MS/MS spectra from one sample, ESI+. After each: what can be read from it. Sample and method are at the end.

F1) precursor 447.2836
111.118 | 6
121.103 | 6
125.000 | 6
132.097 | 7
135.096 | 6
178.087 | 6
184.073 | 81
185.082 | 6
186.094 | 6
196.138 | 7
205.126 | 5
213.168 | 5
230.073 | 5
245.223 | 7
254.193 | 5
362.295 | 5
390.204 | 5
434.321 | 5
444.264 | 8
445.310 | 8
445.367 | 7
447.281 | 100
Low-mass fragments fit 121.103 C9H13+, 111.118 C8H15+. RT 6.5 min.

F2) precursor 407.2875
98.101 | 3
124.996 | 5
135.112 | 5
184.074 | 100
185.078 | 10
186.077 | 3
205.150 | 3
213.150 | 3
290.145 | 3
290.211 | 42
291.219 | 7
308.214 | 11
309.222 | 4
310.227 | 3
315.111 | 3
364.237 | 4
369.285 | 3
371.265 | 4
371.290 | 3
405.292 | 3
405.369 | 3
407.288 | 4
Formula candidates: C23H39N2O4+ 0.09. RT 6.6 min.

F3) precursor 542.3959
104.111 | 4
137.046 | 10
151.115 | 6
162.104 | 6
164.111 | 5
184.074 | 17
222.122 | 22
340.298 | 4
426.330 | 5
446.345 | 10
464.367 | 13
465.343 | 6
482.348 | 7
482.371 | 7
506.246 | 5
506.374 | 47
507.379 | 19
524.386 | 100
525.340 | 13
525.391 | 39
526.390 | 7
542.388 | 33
Mass differences fit H2O to 524.386, 2 H2O to 506.374. Formula candidates: C32H52N3O4+ 0.51. The first would be C32H51N3O4 as [M+H]+. Under C32H52N3O4+: main product ions: 524.386 C32H50N3O3+, 506.374 C32H48N3O2+, 482.371 C30H48N3O2+, 465.343 C30H45N2O2+, 464.367 C30H46N3O+, 446.345 C31H44NO+, 426.330 C23H44N3O4+, 222.122 C11H16N3O2+. RT 6.8 min.

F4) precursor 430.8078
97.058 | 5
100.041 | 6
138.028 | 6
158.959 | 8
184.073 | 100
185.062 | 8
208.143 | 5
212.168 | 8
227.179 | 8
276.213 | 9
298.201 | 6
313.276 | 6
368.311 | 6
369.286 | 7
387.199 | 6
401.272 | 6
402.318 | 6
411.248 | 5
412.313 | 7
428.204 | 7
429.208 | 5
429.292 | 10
Low-mass fragments fit 138.028 C5H4N3O2+, 100.041 C4H6NO2+. RT 7.0 min.

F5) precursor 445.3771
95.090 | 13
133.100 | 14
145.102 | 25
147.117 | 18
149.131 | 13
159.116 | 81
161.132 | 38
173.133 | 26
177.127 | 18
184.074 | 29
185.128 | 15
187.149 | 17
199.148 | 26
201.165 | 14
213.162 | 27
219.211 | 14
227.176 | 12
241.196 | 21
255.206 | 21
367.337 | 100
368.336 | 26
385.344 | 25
Formula candidates: C28H49N2O2+ 0.53. The first would be C28H48N2O2 as [M+H]+. Under C28H49N2O2+: assigned ions: 385.344 C27H45O+, 367.337 C27H43+, 255.206 C14H27N2O2+, 241.196 C18H25+, 227.176 C12H23N2O2+, 219.211 C16H27+, 213.162 C16H21+, 201.165 C15H21+, 199.148 C15H19+, 187.149 C14H19+, 185.128 C9H17N2O2+, 177.127 C12H17O+, 173.133 C13H17+, 161.132 C12H17+, 159.116 C12H15+, 149.131 C11H17+, 147.117 C11H15+, 145.102 C11H13+, 133.100 C10H13+. RT 7.0 min.

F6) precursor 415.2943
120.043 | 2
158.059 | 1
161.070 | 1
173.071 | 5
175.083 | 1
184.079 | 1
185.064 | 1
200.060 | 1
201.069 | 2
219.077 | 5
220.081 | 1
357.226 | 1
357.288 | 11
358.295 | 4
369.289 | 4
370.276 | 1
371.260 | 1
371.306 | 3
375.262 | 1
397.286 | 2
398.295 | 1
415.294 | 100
Mass differences fit H2O to 397.286, CO2 to 371.306, CH3NO to 370.276, CH2O2 to 369.289. Formula candidates: C25H39N2O3+ 0.89. The first would be C25H38N2O3 as [M+H]+. Under C25H39N2O3+: main product ions: 397.286 C25H37N2O2+, 375.262 C22H35N2O3+, 371.306 C24H39N2O+, 371.260 C24H35O3+, 370.276 C24H36NO2+, 369.289 C24H37N2O+, 357.288 C23H37N2O+, 219.077 C11H11N2O3+, 201.069 C16H9+, 173.071 C10H9N2O+, 161.070 C9H9N2O+, 158.059 C10H8NO+, 120.043 C7H6NO+. RT 7.7 min.

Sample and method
Source given for the study: animalia
Instrument: maXis
Preparation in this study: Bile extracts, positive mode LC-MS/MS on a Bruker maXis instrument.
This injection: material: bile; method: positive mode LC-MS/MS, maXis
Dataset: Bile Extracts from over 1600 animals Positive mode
